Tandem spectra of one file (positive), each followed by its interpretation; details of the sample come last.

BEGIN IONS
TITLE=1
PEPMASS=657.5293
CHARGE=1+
67.055 50 C5H7+
81.070 73 C6H9+
95.086 83 C7H11+
109.101 55 C8H13+
184.072 147 C5H15NO4P+
262.252 519 C18H32N+
294.278 182 C19H36NO+
500.481 75 C34H62NO+ loss of C3H12NO4P
514.496 999 C35H64NO+ loss of C2H10NO4P
532.506 247 C35H66NO2+ loss of C2H8NO3P
END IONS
Best ion formula, uncertain: C37H74N2O5P+. (p = 0.68). Retention 24.3 min.
Ranked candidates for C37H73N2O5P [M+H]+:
  16% CCCCCCCCCC=CCCC=CC(O)C(COP(=O)(O)CCN)NC(=O)CCCCCCCCCCCCCCCC (in silico)
  84% not listed

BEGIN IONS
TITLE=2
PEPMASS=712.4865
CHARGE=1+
57.070 279 C4H9+
67.055 220 C5H7+
71.086 249 C5H11+
81.070 307 C6H9+
95.086 400 C7H11+
109.101 231 C8H13+
119.085 243 C9H11+
184.073 494 C5H15NO4P+
313.272 999 C19H37O3+
571.468 567
END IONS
Best ion formula, uncertain: C39H71NO8P+. Likely class: Glycerophospholipids. (p = 0.88). Retention 24.3 min.

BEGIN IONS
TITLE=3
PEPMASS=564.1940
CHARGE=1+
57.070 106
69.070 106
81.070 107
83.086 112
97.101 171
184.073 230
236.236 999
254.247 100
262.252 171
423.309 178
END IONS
By mass alone: 97.101 C7H13+, 83.086 C6H11+, 81.070 C6H9+, 69.070 C5H9+. Retention 24.3 min.

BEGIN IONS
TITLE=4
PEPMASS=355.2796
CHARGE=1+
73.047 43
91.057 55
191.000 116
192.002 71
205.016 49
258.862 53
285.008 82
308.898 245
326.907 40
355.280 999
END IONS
No annotation. Retention 24.3 min.

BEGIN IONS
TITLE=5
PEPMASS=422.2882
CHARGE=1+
57.034 87 C3H5O+
57.070 42 C4H9+
66.902 240
71.086 70 C5H11+
105.124 41
127.111 999 C8H15O+
377.261 481
END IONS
Best ion formula, uncertain: C24H40NO5+. (p = 0.88). Retention 24.3 min.

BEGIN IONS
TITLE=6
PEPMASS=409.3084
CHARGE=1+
57.070 899 C4H9+
81.070 95 C6H9+
95.085 194 C7H11+
109.101 197 C8H13+
135.116 112 C10H15+
137.132 178 C10H17+
203.180 160 C15H23+
241.121 999 C16H17O2+ loss of C12H24
297.183 597 C20H25O2+ loss of C8H16
353.246 483 C24H33O2+ loss of C4H8
END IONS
Best ion formula, uncertain: C28H41O2+. (p = 0.59). Retention 24.3 min.

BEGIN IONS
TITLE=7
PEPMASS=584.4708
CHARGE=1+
73.029 42 C3H5O2+
89.060 999 C4H9O2+
133.085 589 C6H13O3+
177.112 135 C8H17O4+
471.302 132
472.305 400
528.368 382
END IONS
Tentatively CCCCCCCCCCCCCCOCCOCCOCCOCCOCCOCCOCCOCCO or a related isomer (C30H62O9, [M+NH4]+). Likely class: Organooxygen compounds. (p = 0.52). Retention 24.4 min.
Ranked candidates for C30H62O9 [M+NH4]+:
  38% CCCCCCCCCCCCCCOCCOCCOCCOCCOCCOCCOCCOCCO
  62% not listed

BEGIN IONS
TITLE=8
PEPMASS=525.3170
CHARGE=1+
69.070 136 C5H9+
81.070 110 C6H9+
83.086 139 C6H11+
95.086 112 C7H11+
97.101 104 C7H13+
104.107 103
109.101 94 C8H13+
173.021 75 C3H10O6P+
184.073 184 C9H12O4+•
353.303 999 C22H41O3+ loss of C3H9O6P
END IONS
Ion C25H50O9P+, likely [M+H]+ of C25H49O9P; structure open. Likely class: Glycerophospholipids. (p = 0.92). Retention 24.4 min.

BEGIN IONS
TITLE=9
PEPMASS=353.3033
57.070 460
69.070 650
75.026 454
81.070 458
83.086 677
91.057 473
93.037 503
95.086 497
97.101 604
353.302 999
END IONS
Tentative formulas, best first: C22H41O3+ (score 0.54, explains 61%). Assuming C22H41O3+: fragment formulas: 97.101 C7H13+, 95.086 C7H11+, 83.086 C6H11+, 81.070 C6H9+, 69.070 C5H9+, 57.070 C4H9+. Retention 24.5 min.

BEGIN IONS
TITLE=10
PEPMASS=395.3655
69.070 372 C5H9+
81.070 449 C6H9+
95.086 923 C7H11+
109.101 999 C8H13+
121.101 540 C9H13+
123.117 405 C9H15+
135.116 645 C10H15+
149.132 407 C11H17+
191.179 907 C14H23+
203.179 450 C15H23+ loss of C14H24
END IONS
Best ion formula, uncertain: C29H47+. (p = 0.78). Retention 24.6 min.

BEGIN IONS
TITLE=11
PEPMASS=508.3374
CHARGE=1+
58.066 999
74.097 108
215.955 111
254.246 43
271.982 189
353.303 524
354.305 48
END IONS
Tentative formulas, best first: C25H51NO7P+ (score 0.77, explains 76%). Assuming C25H51NO7P+: peaks explained: 353.303 C22H41O3+, 254.246 C16H32NO+, 74.097 C4H12N+, 58.066 C3H8N+. Retention 24.7 min.

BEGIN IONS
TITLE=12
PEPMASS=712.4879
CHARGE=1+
57.070 322 C4H9+
71.086 289 C5H11+
81.070 297 C6H9+
95.086 425 C7H11+
109.101 256 C8H13+
120.966 260
164.008 326
184.073 894 C5H15NO4P+
313.272 999 C19H37O3+
571.467 642
END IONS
Best ion formula, uncertain: C39H71NO8P+. Likely class: Glycerophospholipids. (p = 0.88). Retention 24.8 min.

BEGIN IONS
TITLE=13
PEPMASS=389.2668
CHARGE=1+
57.070 99 C4H9+
69.070 120 C5H9+
71.086 103 C5H11+
149.023 999 C8H5O3+
167.033 86 C8H7O4+
221.985 61
END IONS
Ion C24H37O4+, likely [M+H]+ of C24H36O4; structure open. Likely class: Benzene and substituted derivatives. (p = 0.88). Retention 24.8 min.
Ranked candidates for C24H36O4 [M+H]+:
  14% 2-O-(2-cyclohexylethyl) 1-O-octyl benzene-1,2-dicarboxylate, CCCCCCCCOC(=O)c1ccccc1C(=O)OCCC1CCCCC1
  14% CCCCC(CC)COC(=O)c1ccccc1C(=O)OCCC1CCCCC1
  5% 2-O-(2-ethylcyclohexyl) 1-O-octyl benzene-1,2-dicarboxylate, CCCCCCCCOC(=O)c1ccccc1C(=O)OC1CCCCC1CC
  67% not listed

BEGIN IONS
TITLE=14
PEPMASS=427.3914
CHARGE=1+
57.070 266 C4H9+
71.086 270 C5H11+
81.070 278 C6H9+
95.086 660 C7H11+
109.101 360 C8H13+
121.101 273 C9H13+
123.117 221 C9H15+
139.111 344 C9H15O+
149.132 222 C11H17+
203.127 999
END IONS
The ion is C30H51O+. (p = 1.00). Retention 24.9 min.

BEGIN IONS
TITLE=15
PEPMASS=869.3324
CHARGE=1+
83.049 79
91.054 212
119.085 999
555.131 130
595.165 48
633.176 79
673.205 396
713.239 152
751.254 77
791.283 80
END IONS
By mass alone: 119.085 C9H11+, 91.054 C7H7+, 83.049 C5H7O+. Possible markers: 91.054 (benzyl or tropylium). Retention 24.9 min.

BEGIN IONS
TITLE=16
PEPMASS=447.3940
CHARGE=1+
57.070 442 C4H9+
67.010 224
71.086 573 C5H11+
82.989 544 H4O3P+
85.101 376 C6H13+
93.070 45 C7H9+
109.101 54 C8H13+
123.116 54 C9H15+
149.023 999
167.033 75
END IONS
Ion C26H56O3P+, likely [M+H]+ of C26H55O3P; structure open. (p = 0.84). Retention 25.0 min.
Ranked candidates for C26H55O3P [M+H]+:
  30% ditridecyl hydrogen phosphite, CCCCCCCCCCCCCOP(O)OCCCCCCCCCCCCC
  7% bis(11-methyldodecyl) hydrogen phosphite, CC(C)CCCCCCCCCCOP(O)OCCCCCCCCCCC(C)C
  4% octyl bis(3,5,5-trimethylhexyl) phosphite, CCCCCCCCOP(OCCC(C)CC(C)(C)C)OCCC(C)CC(C)(C)C
  4% decyl dioctyl phosphite, CCCCCCCCCCOP(OCCCCCCCC)OCCCCCCCC
  3% CC(C)CCCCCCCOP(OCCCCCC(C)C)OCCCCCC(C)C (in silico)
  52% not listed

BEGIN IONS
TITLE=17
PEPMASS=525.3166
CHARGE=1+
81.070 111 C6H9+
83.086 96 C6H11+
95.086 152 C7H11+
97.101 119 C7H13+
98.984 45 H4O4P+
109.101 124 C8H13+
121.101 50 C9H13+
173.020 51 C3H10O6P+
353.303 999 C22H41O3+ loss of C3H9O6P
384.246 89
END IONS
Ion C25H50O9P+, likely [M+H]+ of C25H49O9P; structure open. Likely class: Glycerophospholipids. (p = 0.96). Retention 25.0 min.

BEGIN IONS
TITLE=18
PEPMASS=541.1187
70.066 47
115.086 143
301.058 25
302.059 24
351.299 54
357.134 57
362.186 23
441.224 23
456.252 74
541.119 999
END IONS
By mass alone: 115.086 C5H11N2O+, 70.066 C4H8N+. Possible markers: 70.066 (proline immonium). Retention 25.2 min.

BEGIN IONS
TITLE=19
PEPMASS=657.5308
74.097 243 C4H12N+
81.070 97 C6H9+
95.086 115 C7H11+
184.073 458 C5H15NO4P+
195.003 88
262.251 496 C18H32N+
294.277 204 C19H36NO+
500.480 89 C34H62NO+ loss of C3H12NO4P
514.496 999 C35H64NO+ loss of C2H10NO4P
532.506 261 C35H66NO2+ loss of C2H8NO3P
END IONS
Best ion formula, uncertain: C37H74N2O5P+. (p = 0.68). Retention 25.2 min.
Ranked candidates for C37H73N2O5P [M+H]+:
  16% CCCCCCCCCC=CCCC=CC(O)C(COP(=O)(O)CCN)NC(=O)CCCCCCCCCCCCCCCC (in silico)
  84% not listed

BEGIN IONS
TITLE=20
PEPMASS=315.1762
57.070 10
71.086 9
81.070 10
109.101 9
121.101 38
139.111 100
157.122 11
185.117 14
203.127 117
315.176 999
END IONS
By mass alone: 157.122 C9H17O2+, 139.111 C9H15O+, 121.101 C9H13+, 109.101 C8H13+, 81.070 C6H9+, 71.086 C5H11+, 57.070 C4H9+. Tentative formulas, best first: C14H28NaO6+ (score 0.27, explains 87%). Retention 25.2 min.

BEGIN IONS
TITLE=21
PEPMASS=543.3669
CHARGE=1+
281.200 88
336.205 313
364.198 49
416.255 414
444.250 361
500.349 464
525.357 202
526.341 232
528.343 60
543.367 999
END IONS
Losses from the precursor: NH3 to 526.341, H2O to 525.357. Tentative formulas, best first: C34H47N4O2+ (score 0.72, explains 94%). Assuming C34H47N4O2+: assigned ions: 526.341 C34H44N3O2+, 525.357 C34H45N4O+, 336.205 C21H26N3O+, 281.200 C19H25N2+. Retention 25.2 min.

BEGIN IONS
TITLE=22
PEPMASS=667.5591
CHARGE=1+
70.065 210 C4H8N+
115.086 999 C5H11N2O+
116.070 102 C5H10NO2+
333.289 62 C21H37N2O+
351.299 177 C21H39N2O2+
377.314 73
END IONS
Ion C39H75N2O6+, likely [M+H]+ of C39H74N2O6; structure open. Likely class: Carboxylic acids and derivatives. (p = 0.86). Retention 25.2 min.
Ranked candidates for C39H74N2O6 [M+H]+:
  11% CCCCCCC=CCCCCCCCC(O)CC(=O)OC(CCCCCCCCCCCCC)CC(=O)NC(CCCN)C(=O)O (in silico)
  89% not listed

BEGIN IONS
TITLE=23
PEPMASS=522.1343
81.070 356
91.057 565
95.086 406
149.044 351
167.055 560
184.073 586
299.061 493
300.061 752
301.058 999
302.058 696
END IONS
By mass alone: 149.044 C5H9O5+, 95.086 C7H11+, 81.070 C6H9+. Retention 25.3 min.

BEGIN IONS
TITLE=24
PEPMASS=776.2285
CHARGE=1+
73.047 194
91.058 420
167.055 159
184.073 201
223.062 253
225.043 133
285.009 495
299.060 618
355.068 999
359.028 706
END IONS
Reads as siloxane background ion. (p = 0.95). Retention 25.3 min.

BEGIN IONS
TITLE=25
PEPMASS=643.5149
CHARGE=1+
74.097 44 C4H12N+
81.070 44 C6H9+
95.086 81 C7H11+
184.073 99 C5H15NO4P+
262.252 507 C18H32N+
280.262 220 C18H34NO+
500.481 999 C34H62NO+ loss of C2H10NO4P
518.491 290 C34H64NO2+ loss of C2H8NO3P
542.381 44
END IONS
Tentatively CCCCCCCCCC=CCCC=CC(O)C(COP(=O)(O)CCN)NC(=O)CCCCCCCCCCCCCCC or a related isomer (C36H71N2O5P, [M+H]+). Likely class: Sphingolipids. (p = 0.52). Retention 25.3 min.
Ranked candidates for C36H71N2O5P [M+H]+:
  27% CCCCCCCCCC=CCCC=CC(O)C(COP(=O)(O)CCN)NC(=O)CCCCCCCCCCCCCCC
  73% not listed

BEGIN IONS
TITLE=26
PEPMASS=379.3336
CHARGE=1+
95.086 33 C7H11+
145.101 27 C11H13+
167.993 29
168.996 26
171.116 33 C13H15+
173.133 61 C13H17+
266.202 243 C20H26+•
267.209 107 C20H27+ loss of C8H16
285.256 28
379.335 999 C28H43+ (precursor)
END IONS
Best ion formula, uncertain: C28H43+. (p = 0.73). Retention 25.4 min.

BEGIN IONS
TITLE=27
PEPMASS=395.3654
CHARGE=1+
81.070 440 C6H9+
95.086 999 C7H11+
109.101 918 C8H13+
121.101 529 C9H13+
135.116 519 C10H15+
149.132 418 C11H17+
163.147 283 C12H19+
189.163 282 C14H21+
191.179 748 C14H23+
203.179 356 C15H23+ loss of C14H24
END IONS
Best ion formula, uncertain: C29H47+. (p = 0.79). Retention 25.5 min.

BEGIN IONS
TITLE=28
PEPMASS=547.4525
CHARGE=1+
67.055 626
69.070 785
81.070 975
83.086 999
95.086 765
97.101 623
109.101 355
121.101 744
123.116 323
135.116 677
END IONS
By mass alone: 135.116 C10H15+, 123.116 C9H15+, 121.101 C9H13+, 109.101 C8H13+, 97.101 C7H13+, 95.086 C7H11+, 83.086 C6H11+, 81.070 C6H9+, 69.070 C5H9+, 67.055 C5H7+. Tentative formulas, best first: C31H63O7+ (score 0.30, explains 89%); C35H63O2S+ (score 0.10, explains 89%). Retention 25.5 min.

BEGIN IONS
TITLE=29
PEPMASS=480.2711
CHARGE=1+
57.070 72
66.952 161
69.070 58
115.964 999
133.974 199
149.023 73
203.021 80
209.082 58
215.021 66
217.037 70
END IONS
By mass alone: 69.070 C5H9+, 57.070 C4H9+. Retention 25.5 min.

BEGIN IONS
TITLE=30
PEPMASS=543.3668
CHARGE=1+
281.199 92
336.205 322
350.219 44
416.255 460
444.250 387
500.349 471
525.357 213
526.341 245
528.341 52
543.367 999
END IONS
Losses from the precursor: NH3 to 526.341, H2O to 525.357. Tentative formulas, best first: C34H47N4O2+ (score 0.69, explains 81%). Assuming C34H47N4O2+: assigned ions: 526.341 C34H44N3O2+, 525.357 C34H45N4O+, 336.205 C21H26N3O+. Retention 25.5 min.

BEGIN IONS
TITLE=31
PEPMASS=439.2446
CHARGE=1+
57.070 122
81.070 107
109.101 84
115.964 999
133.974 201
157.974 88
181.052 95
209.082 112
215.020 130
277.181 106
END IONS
By mass alone: 109.101 C8H13+, 81.070 C6H9+, 57.070 C4H9+. Retention 25.6 min.

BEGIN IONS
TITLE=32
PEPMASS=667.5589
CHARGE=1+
70.065 225 C4H8N+
115.086 999 C5H11N2O+
116.070 113 C5H10NO2+
333.289 50 C21H37N2O+
351.299 137 C21H39N2O2+
352.283 44 C21H38NO3+
369.310 75 C21H41N2O3+
END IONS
Ion C39H75N2O6+, likely [M+H]+ of C39H74N2O6; structure open. Likely class: Carboxylic acids and derivatives. (p = 0.85). Retention 25.6 min.
Ranked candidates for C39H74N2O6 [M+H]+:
  11% CCCCCCC=CCCCCCCCC(O)CC(=O)OC(CCCCCCCCCCCCC)CC(=O)NC(CCCN)C(=O)O (in silico)
  89% not listed

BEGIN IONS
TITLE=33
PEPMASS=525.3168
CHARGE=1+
69.070 87 C5H9+
81.070 83 C6H9+
83.086 91 C6H11+
95.085 109 C7H11+
98.984 57 H4O4P+
109.101 88 C8H13+
135.116 63 C10H15+
155.010 107 C3H8O5P+
173.020 59 C3H10O6P+
353.303 999 C22H41O3+ loss of C3H9O6P
END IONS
Ion C25H50O9P+, likely [M+H]+ of C25H49O9P; structure open. Likely class: Glycerophospholipids. (p = 0.97). Retention 25.7 min.

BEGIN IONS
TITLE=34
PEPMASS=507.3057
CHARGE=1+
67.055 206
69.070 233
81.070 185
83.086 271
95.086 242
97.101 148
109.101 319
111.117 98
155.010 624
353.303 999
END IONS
Tentative formulas, best first: C25H48O8P+ (score 0.82, explains 84%); C30H44NaO5+ (score 0.15, explains 84%). Top candidate: [M+H]+ of C25H47O8P. Assuming C25H48O8P+: assigned ions: 353.303 C22H41O3+, 155.010 C3H8O5P+, 111.117 C8H15+, 109.101 C8H13+, 97.101 C7H13+, 95.086 C7H11+, 83.086 C6H11+, 81.070 C6H9+, 69.070 C5H9+, 67.055 C5H7+. Retention 25.7 min.

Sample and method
Sample origin: Pseudovibrio ascidiaceicola
Acquired on: Q Exactive Plus
Preparation in this study: Bacterial metabolite extracts analysed on a Q Exactive Plus LC-MS/MS.
Setting: Wadden Sea isolate
Material: bacterial metabolite extract
Dataset: microbeMASST submission MPI Bremen
